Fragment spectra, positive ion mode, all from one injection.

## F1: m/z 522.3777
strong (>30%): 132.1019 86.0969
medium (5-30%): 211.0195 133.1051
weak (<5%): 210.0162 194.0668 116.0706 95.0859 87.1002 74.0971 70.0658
Tentative composition C30H52NO6+. tR 3.5 min. Collision energy 30.
Ranked candidates for C30H51NO6 [M+H]+: 0.10 CCC(C)C(NC1CCC2(C)C(C1)CC(O)C1C2CC(O)C2(C)C(C(C)CCC(=O)O)CCC12)C(=O)O; 0.04 CC(C)CC(NC1CCC2(C)C(C1)CC(O)C1C2CC(O)C2(C)C(C(C)CCC(=O)O)CCC12)C(=O)O; 0.03 CC(C)CC(NC(=O)CCC(C)C1CCC2C3C(O)C(O)C4CC(O)CCC4(C)C3CCC12C)C(=O)O (in silico); 0.83 other

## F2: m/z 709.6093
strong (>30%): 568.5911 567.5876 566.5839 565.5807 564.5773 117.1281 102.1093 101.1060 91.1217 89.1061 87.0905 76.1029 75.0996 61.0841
Mass differences fit C2H8NO4P to 568.5911. Fragments with one fitting formula: 117.1281 C7H17O+. tR 3.5 min. Collision energy 30.

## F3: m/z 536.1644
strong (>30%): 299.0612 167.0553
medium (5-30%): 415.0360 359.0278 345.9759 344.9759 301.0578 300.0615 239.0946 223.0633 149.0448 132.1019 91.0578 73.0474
Reads as siloxane background ion. tR 3.5 min. Collision energy 30.

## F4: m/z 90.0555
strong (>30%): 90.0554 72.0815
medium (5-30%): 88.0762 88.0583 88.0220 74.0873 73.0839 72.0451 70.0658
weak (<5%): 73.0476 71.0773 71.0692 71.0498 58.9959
Composition C3H8NO2+; not identified further. A better scan would help confirm this. Much of the strong signal is not assigned to this ion. tR 3.5 min. Collision energy 30.

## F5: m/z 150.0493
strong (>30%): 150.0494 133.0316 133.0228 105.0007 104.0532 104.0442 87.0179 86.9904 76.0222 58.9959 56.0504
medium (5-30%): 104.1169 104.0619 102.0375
Mass differences fit NH3 to 133.0228, CH2O2 to 104.0442. tR 3.5 min. Collision energy 30.

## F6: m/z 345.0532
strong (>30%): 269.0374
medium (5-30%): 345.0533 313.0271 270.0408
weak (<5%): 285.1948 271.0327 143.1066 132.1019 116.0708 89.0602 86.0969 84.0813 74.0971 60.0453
Ranked ion formulas (unconfirmed): C16H13N2O5S+, score 0.25. tR 3.5 min. Collision energy 30.

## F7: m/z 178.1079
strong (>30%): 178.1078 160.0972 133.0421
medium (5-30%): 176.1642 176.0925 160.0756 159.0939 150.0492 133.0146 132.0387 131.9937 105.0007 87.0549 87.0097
Mass differences fit H2O to 160.0972. Fragments with one fitting formula: 160.0972 C7H14NO3+. tR 3.5 min. Collision energy 30.

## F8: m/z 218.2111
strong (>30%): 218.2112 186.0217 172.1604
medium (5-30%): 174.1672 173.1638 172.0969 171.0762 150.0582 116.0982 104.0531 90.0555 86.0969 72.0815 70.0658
Composition C12H28NO2+; not identified further. A better scan would help confirm this. Much of the strong signal is not assigned to this ion. The spectrum may be mixed. tR 3.5 min. Collision energy 30.

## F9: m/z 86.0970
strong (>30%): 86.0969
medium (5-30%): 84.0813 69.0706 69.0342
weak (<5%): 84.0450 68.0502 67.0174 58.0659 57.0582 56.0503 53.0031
Mass differences fit NH3 to 69.0706, C2H4 to 58.0659. Main product ions: 69.0706 C5H9+, 58.0659 C3H8N+, 56.0503 C3H6N+. Tentative composition C5H12N+. tR 3.5 min. Collision energy 30.

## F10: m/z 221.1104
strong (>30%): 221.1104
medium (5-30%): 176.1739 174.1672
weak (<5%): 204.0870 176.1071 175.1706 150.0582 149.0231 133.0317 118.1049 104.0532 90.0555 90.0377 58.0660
Tentative composition C12H17N2S+. A better scan would help confirm this. tR 3.5 min. Collision energy 30.

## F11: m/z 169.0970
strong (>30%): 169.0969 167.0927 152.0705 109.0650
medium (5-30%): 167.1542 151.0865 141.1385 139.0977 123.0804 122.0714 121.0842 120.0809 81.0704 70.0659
Mass differences fit NH3 to 152.0705, H2O to 151.0865. Ion C8H13N2O2+, likely [M+H]+ of C8H12N2O2; structure open. tR 3.5 min. Collision energy 30.

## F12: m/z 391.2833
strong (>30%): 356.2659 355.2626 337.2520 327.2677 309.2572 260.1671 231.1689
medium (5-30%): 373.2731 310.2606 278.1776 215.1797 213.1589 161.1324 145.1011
Mass differences fit H2O to 373.2731, 2 H2O to 355.2626, 3 H2O to 337.2520, CH2O2 + H2O to 327.2677. Fragments with one fitting formula: 161.1324 C12H17+, 145.1011 C11H13+. tR 3.5 min. Collision energy 30.

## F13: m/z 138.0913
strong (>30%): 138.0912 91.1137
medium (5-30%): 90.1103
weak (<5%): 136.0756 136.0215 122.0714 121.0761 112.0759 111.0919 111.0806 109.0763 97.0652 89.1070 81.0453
Composition C8H12NO+; not identified further. A better scan would help confirm this. Much of the strong signal is not assigned to this ion. tR 3.5 min. Collision energy 30.

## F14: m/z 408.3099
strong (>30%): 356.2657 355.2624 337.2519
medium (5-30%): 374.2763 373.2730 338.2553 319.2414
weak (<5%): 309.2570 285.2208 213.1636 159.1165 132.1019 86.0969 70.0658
Mass differences fit H2O + NH3 to 373.2730. Main product ions: 355.2624 C24H35O2+, 337.2519 C24H33O+. [M+NH4]+ of C24H38O4; a weak lead is 7alpha-hydroxy-3-oxo-5beta-cholan-24-oate, CC(CCC(=O)O)C1CCC2C3C(O)CC4CC(=O)CCC4(C)C3CCC12C or something close to it. Class: Steroids and steroid derivatives. tR 3.6 min. Collision energy 30.
Ranked candidates for C24H38O4 [M+NH4]+: 0.31 7alpha-hydroxy-3-oxo-5beta-cholan-24-oate, CC(CCC(=O)O)C1CCC2C3C(O)CC4CC(=O)CCC4(C)C3CCC12C; 0.24 12alpha-hydroxy-3-oxo-5beta-cholan-24-oate, CC(CCC(=O)O)C1CCC2C3CCC4CC(=O)CCC4(C)C3CC(O)C12C; 0.06 3beta-Hydroxy-11-oxo-5beta-cholan-24-oic Acid, CC(CCC(=O)O)C1CCC2C3CCC4CC(O)CCC4(C)C3C(=O)CC12C; 0.05 CC(CCC(=O)O)C1CCC2C3CC(=O)C4CC(O)CCC4(C)C3CCC12C; 0.34 other

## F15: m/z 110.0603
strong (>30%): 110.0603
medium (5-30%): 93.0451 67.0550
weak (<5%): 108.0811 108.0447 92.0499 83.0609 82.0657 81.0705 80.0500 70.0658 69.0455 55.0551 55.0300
Mass differences fit H2O to 92.0499, CO to 82.0657, CH2O to 80.0500, HNCO to 67.0550. Assigned ions: 92.0499 C6H6N+, 67.0550 C5H7+. Ion C6H8NO+, likely [M+H]+ of C6H7NO; structure open. tR 3.6 min. Collision energy 30.

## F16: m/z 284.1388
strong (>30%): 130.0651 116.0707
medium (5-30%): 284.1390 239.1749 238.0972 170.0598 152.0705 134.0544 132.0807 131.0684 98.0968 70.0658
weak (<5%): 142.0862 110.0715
[M+H]+ of C16H17N3O2; a weak lead is cyclo(L-Trp-L-Pro), O=C1NC(Cc2c[nH]c3ccccc23)C(=O)N2CCCC12 or something close to it. Class: Carboxylic acids and derivatives. tR 3.6 min. Collision energy 30.
Ranked candidates for C16H17N3O2 [M+H]+: 0.54 cyclo(L-Trp-L-Pro), O=C1NC(Cc2c[nH]c3ccccc23)C(=O)N2CCCC12; 0.46 other

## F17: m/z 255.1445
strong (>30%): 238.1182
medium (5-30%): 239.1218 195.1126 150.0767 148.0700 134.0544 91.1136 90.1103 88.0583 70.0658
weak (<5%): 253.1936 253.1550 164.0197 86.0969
Mass differences fit NH3 to 238.1182. Ion C11H19N4O3+, likely [M+H]+ of C11H18N4O3; structure open. A better scan would help confirm this. tR 3.6 min. Collision energy 30.
Ranked candidates for C11H18N4O3 [M+H]+: 0.18 NC(=O)NCCCC1NC(=O)C2CCCN2C1=O (in silico); 0.82 other

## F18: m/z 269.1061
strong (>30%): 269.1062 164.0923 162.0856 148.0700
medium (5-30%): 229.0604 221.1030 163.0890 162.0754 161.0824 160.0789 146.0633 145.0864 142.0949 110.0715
Mass differences fit CH4S to 221.1030. Fragments with one fitting formula: 145.0864 C7H13O3+, 110.0715 C5H8N3+. Possible markers: 110.0715 (histidine immonium). tR 3.6 min. Collision energy 30.

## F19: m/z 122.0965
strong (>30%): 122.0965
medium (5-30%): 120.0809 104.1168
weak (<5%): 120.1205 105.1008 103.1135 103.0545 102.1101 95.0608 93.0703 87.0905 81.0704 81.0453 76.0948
Composition C8H12N+; not identified further. tR 3.6 min. Collision energy 30.

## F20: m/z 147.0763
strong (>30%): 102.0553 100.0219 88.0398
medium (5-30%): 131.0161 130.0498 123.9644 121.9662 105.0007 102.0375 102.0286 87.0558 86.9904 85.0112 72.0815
Mass differences fit NH3 to 130.0498, CH3NO to 102.0553, C2H4O2 to 87.0558. Ion C5H11N2O3+, likely [M+H]+ of C5H10N2O3; structure open. tR 3.6 min. Collision energy 30.

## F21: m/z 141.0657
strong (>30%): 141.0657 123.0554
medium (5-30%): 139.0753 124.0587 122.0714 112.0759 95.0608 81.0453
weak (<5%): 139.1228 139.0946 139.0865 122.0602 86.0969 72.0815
Mass differences fit H2O to 123.0554, C2H4O2 to 81.0453. Ion C6H9N2O2+, likely [M+H]+ of C6H8N2O2; structure open. A better scan would help confirm this. tR 3.6 min. Collision energy 30.
Ranked candidates for C6H8N2O2 [M+H]+: 0.17 imidazole propionate, O=C(O)CCc1c[nH]cn1; 0.83 other

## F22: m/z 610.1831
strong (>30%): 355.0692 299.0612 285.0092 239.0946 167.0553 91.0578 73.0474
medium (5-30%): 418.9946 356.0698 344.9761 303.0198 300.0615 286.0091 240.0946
Reads as siloxane background ion. tR 3.7 min. Collision energy 30.

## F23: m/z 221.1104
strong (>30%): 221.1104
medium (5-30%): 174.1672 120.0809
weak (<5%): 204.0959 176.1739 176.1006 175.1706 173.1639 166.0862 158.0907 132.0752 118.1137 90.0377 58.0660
Composition C12H17N2S+; not identified further. A better scan would help confirm this. tR 3.7 min. Collision energy 30.

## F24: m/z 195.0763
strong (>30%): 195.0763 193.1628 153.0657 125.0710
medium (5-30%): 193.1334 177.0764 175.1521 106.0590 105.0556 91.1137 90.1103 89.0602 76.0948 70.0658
Mass differences fit C2H2O to 153.0657. Peaks explained: 153.0657 C7H9N2O2+, 125.0710 C6H9N2O+, 70.0658 C4H8N+. Tentative composition C9H11N2O3+. tR 3.7 min. Collision energy 30.

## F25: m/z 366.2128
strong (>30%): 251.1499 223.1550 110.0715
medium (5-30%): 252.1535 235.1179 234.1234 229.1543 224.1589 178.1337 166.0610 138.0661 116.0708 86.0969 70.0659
[M+H]+ of C17H27N5O4; a weak lead is CCC(C)C(NC(=O)C(N)Cc1cnc[nH]1)C(=O)N1CCCC1C(=O)O or something close to it. Class: Carboxylic acids and derivatives. tR 3.9 min. Collision energy 30.

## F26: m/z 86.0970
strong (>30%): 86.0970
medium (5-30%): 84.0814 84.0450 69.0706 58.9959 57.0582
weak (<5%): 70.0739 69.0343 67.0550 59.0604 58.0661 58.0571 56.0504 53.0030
Mass differences fit NH3 to 69.0706, C2H4 to 58.0661. Main product ions: 69.0706 C5H9+, 58.0661 C3H8N+, 56.0504 C3H6N+. Ion C5H12N+, likely [M+H]+ of C5H11N; structure open. tR 3.9 min. Collision energy 30.
Ranked candidates for C5H11N [M+H]+: 0.19 Piperidine, C1CCNCC1; 0.06 Cyclopentylamine, NC1CCCC1; 0.75 other

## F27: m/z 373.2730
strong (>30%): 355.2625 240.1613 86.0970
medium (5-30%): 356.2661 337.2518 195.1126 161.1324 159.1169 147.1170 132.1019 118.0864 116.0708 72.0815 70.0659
Mass differences fit H2O to 355.2625, 2 H2O to 337.2518. Fragments with one fitting formula: 116.0708 C5H10NO2+, 86.0970 C5H12N+, 70.0659 C4H8N+. Possible markers: 86.0970 (leucine or isoleucine immonium), 70.0659 (proline immonium). tR 4.0 min. Collision energy 30.

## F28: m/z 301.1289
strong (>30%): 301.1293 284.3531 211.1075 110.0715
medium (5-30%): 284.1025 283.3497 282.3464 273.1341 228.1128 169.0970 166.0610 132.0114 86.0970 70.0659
Mass differences fit NH3 to 284.1025, CO to 273.1341. Composition C15H17N4O3+; not identified further. Class: Carboxylic acids and derivatives. A better scan would help confirm this. tR 4.0 min. Collision energy 30.
Ranked candidates for C15H18N4O4 [M+H-H2O]+: 0.19 YH dipeptide, NC(Cc1ccc(O)cc1)C(=O)NC(Cc1cnc[nH]1)C(=O)O; 0.04 histidyltyrosine, NC(Cc1cnc[nH]1)C(=O)NC(Cc1ccc(O)cc1)C(=O)O; 0.77 other

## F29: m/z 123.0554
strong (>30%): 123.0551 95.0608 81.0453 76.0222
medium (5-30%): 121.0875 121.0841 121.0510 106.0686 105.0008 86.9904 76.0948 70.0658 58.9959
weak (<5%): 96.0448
Mass differences fit CO to 95.0608, C2H2O to 81.0453. Fragments: 96.0448 C5H6NO+, 95.0608 C5H7N2+, 81.0453 C4H5N2+. Composition C6H7N2O+; not identified further. Possibly formed in the source. tR 4.0 min. Collision energy 30.

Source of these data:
Species: Mus musculus gut microbiota
Acquired on: Thermo Q Exactive Orbitrap
Method: HILIC positive mode
Material: culture medium of fecal microbiota
Dose: 4 g/L
Treatment: 13C-inulin
Time: 24 h
Run details: chromatography: HILIC; SeQuant ZIC-HILIC (150 x 2.1mm, 5um)
Title: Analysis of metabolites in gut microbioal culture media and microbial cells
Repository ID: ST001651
